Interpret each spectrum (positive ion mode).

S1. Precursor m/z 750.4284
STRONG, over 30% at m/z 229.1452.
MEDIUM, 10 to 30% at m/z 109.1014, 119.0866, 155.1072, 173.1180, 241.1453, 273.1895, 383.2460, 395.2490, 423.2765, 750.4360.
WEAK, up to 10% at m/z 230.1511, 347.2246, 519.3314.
Low-mass fragments fit 109.1014 C8H13+. Eluted at 187 s.

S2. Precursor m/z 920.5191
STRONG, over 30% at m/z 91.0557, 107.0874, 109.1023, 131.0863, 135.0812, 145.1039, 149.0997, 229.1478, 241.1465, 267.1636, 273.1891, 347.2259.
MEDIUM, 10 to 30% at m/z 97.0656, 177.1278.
Unassigned. Eluted at 187 s.

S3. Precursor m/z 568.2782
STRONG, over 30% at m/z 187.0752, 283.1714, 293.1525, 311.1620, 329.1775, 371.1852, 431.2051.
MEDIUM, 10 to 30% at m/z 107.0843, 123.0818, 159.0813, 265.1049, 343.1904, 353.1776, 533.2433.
Ion formula probably C28H42NO11+. (p = 0.64). Eluted at 191 s.
Assigned peaks: 431.2051: C24H31O7+ (loss of C4H11NO4); 371.1852: C22H27O5+ (loss of C6H15NO6); 343.1904: C21H27O4+; 311.1620: C20H23O3+; 293.1525: C20H21O2+; 187.0752: C12H11O2+; 107.0843: C8H11+

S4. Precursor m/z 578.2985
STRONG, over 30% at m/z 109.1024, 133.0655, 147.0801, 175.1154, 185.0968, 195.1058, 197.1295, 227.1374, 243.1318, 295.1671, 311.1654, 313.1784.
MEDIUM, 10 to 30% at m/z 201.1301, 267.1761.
Ion formula probably C30H44NO10+. A better scan would help confirm this. Eluted at 193 s.

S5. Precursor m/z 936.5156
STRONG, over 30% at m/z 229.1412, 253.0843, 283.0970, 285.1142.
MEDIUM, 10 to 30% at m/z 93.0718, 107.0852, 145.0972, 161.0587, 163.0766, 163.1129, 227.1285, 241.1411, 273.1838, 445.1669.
Low-mass fragments fit 145.0972 C6H13N2O2+, 107.0852 C8H11+. Eluted at 194 s.

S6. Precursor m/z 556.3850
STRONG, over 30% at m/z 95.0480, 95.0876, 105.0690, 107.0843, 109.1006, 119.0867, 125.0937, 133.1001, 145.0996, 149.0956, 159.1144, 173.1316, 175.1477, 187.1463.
Ion formula probably C30H54NO8+. This ion alone may not settle the call. Eluted at 195 s.

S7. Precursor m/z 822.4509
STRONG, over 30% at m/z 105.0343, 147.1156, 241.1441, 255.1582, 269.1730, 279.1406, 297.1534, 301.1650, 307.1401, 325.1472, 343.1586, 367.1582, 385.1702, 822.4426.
No confident match or formula. Eluted at 196 s.

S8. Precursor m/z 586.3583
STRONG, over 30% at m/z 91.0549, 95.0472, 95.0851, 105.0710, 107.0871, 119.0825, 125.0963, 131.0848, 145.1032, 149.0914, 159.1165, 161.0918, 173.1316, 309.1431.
Ion formula probably C30H52NO10+. This ion alone may not settle the call. Eluted at 197 s.

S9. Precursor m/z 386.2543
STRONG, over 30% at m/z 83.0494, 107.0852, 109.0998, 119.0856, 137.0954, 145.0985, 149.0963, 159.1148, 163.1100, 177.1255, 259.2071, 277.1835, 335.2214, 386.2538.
The ion is C20H36NO6+. A better scan would help confirm this. Eluted at 199 s.

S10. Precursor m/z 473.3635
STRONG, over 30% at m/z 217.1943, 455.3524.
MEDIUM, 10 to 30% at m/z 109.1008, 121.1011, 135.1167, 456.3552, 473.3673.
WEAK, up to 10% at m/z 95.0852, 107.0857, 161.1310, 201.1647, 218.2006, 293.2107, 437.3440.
C30H49O4+; most likely C30H48O4 as [M+H]+. No structure assigned. (p = 0.72). Eluted at 200 s.
Assigned peaks: 455.3524: C30H47O3+ (loss of H2O); 293.2107: C18H29O3+ (loss of C12H20O); 217.1943: C16H25+; 135.1167: C10H15+; 109.1008: C8H13+; 107.0857: C8H11+; 95.0852: C7H11+

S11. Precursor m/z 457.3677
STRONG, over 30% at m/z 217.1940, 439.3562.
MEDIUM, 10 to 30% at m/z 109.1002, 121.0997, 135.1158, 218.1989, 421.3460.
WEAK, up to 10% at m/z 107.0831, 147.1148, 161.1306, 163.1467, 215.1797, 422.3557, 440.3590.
C30H49O3+; most likely C30H48O3 as [M+H]+. No structure assigned. (p = 0.86). Eluted at 201 s.
Assigned peaks: 439.3562: C30H47O2+ (loss of H2O); 421.3460: C30H45O+ (loss of 2 H2O); 217.1940: C16H25+; 215.1797: C16H23+; 135.1158: C10H15+; 109.1002: C8H13+

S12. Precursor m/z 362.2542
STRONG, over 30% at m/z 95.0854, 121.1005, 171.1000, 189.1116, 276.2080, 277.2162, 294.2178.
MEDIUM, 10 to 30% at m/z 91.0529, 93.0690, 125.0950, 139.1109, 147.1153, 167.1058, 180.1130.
C18H36NO6+; most likely C18H32O6 as [M+NH4]+. No structure assigned. Eluted at 202 s.

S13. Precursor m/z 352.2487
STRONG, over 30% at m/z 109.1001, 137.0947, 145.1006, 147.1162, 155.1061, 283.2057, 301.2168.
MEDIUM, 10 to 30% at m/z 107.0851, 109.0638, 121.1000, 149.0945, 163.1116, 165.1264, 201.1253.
C20H34NO4+; most likely C20H30O4 as [M+NH4]+. No structure assigned. (p = 0.99). Eluted at 203 s.
Assigned peaks: 165.1264: C11H17O+ (loss of C9H17NO3); 163.1116: C11H15O+ (loss of C9H19NO3); 155.1061: C9H15O2+ (loss of C11H19NO2); 147.1162: C11H15+; 145.1006: C11H13+; 109.1001: C8H13+; 109.0638: C7H9O+; 107.0851: C8H11+

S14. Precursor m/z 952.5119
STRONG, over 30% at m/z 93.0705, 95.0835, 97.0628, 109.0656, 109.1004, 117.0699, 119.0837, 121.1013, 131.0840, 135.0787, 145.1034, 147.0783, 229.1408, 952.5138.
Ion formula probably C45H78NO20+. A better scan would help confirm this. Eluted at 206 s.

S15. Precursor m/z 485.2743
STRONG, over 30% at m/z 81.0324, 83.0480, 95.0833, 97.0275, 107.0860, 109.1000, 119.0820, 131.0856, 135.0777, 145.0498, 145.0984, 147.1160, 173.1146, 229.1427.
Low-mass fragments fit 147.1160 C11H15+, 131.0856 C10H11+, 107.0860 C8H11+. Eluted at 208 s.

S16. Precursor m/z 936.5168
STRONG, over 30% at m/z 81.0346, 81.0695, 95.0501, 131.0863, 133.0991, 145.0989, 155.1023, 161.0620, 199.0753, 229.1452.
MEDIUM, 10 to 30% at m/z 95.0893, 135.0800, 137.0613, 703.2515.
Low-mass fragments fit 135.0800 C9H11O+, 81.0695 C6H9+. Eluted at 209 s.

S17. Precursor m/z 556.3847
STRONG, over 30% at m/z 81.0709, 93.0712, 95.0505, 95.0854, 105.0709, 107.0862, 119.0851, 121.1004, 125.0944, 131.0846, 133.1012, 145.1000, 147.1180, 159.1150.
Ion formula probably C30H54NO8+. This ion alone may not settle the call. Eluted at 210 s.

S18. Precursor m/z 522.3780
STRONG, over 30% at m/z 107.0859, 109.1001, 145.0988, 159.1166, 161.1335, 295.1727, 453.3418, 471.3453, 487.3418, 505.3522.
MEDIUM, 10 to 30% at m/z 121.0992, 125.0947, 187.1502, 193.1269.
Ion formula probably C30H52NO6+. Eluted at 210 s.

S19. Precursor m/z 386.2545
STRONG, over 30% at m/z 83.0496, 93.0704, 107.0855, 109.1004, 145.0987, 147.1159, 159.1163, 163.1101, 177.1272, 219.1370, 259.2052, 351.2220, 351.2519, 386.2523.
The ion is C20H36NO6+. A better scan would help confirm this. (p = 0.96). Eluted at 214 s.
Assigned peaks: 386.2523: C20H36NO6+ precursor; 259.2052: C18H27O+ (loss of C2H9NO5); 177.1272: C12H17O+; 159.1163: C12H15+; 147.1159: C11H15+; 109.1004: C8H13+; 107.0855: C8H11+; 93.0704: C7H9+; 83.0496: C5H7O+

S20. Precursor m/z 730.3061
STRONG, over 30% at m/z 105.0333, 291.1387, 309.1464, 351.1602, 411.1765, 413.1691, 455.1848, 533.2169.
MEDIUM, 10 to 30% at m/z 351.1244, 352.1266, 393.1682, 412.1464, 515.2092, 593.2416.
The ion is C37H48NO14+. (p = 1.00). Eluted at 215 s.
Assigned peaks: 593.2416: C36H35NO7+•; 533.2169: C31H33O8+ (loss of C6H15NO6); 515.2092: C24H35O12+; 393.1682: C24H25O5+; 351.1602: C25H21NO+•; 351.1244: C24H17NO2+•; 309.1464: C20H21O3+; 105.0333: C7H5O+

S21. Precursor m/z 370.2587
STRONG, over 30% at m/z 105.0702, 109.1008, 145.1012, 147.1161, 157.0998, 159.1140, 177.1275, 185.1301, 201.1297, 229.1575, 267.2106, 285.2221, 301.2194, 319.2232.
Ion formula probably C20H36NO5+. This ion alone may not settle the call. Eluted at 216 s.

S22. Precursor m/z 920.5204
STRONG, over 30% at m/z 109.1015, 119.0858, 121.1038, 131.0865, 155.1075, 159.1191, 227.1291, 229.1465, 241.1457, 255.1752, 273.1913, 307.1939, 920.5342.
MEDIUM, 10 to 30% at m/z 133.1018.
Low-mass fragments fit 119.0858 C9H11+, 109.1015 C8H13+. Eluted at 217 s.

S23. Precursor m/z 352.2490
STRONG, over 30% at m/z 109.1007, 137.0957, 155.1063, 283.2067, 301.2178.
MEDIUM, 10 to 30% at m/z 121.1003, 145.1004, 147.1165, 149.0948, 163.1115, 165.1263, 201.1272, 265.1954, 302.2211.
C20H34NO4+; most likely C20H30O4 as [M+NH4]+. No structure assigned. (p = 0.99). Eluted at 218 s.
Assigned peaks: 165.1263: C11H17O+ (loss of C9H17NO3); 163.1115: C11H15O+ (loss of C9H19NO3); 155.1063: C9H15O2+ (loss of C11H19NO2); 149.0948: C10H13O+; 147.1165: C11H15+; 145.1004: C11H13+; 137.0957: C9H13O+; 109.1007: C8H13+

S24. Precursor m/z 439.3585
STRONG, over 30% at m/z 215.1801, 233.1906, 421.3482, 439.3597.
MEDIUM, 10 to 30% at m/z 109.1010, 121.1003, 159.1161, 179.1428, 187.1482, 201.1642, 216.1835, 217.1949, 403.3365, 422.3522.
Neutral losses: 2 H2O to 403.3365. Low-mass fragments fit 159.1161 C12H15+, 109.1010 C8H13+. Eluted at 219 s.

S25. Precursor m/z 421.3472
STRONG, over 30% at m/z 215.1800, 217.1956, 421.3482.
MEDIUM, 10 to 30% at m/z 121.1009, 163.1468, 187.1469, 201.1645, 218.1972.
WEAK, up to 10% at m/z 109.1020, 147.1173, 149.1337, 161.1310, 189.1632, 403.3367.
Unknown. Eluted at 219 s.

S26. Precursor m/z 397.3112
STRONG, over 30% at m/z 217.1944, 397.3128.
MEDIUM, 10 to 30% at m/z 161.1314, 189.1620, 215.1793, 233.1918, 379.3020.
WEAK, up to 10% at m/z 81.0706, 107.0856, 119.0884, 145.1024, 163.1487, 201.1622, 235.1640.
Low-mass fragments fit 161.1314 C12H17+, 107.0856 C8H11+. Eluted at 219 s.

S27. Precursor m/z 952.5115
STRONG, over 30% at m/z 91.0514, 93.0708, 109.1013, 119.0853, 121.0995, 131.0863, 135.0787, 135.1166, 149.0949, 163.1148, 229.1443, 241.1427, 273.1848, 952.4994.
Ion formula probably C45H78NO20+. Eluted at 221 s.

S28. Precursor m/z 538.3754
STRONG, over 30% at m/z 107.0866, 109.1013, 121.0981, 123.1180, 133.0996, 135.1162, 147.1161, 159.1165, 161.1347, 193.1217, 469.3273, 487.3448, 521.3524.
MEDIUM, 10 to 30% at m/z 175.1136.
Ion formula probably C30H52NO7+. A better scan would help confirm this. Eluted at 222 s.

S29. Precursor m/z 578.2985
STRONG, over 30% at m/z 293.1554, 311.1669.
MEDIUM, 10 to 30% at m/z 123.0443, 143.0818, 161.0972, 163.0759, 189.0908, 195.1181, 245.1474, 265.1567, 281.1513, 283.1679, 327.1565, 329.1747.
Ion formula probably C30H44NO10+. A better scan would help confirm this. (p = 0.84). Eluted at 226 s.
Assigned peaks: 329.1747: C20H25O4+; 311.1669: C23H21N+•; 283.1679: C19H23O2+; 189.0908: C12H13O2+; 163.0759: C10H11O2+; 123.0443: C7H7O2+

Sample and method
Organism or sample type: Euphorbia segetalis
Acquired on: Maxis II q-TOF
Preparation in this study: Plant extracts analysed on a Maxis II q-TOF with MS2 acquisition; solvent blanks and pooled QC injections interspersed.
Data set: Various plant parts
Keywords: Euphorbia, LC-MS
Repository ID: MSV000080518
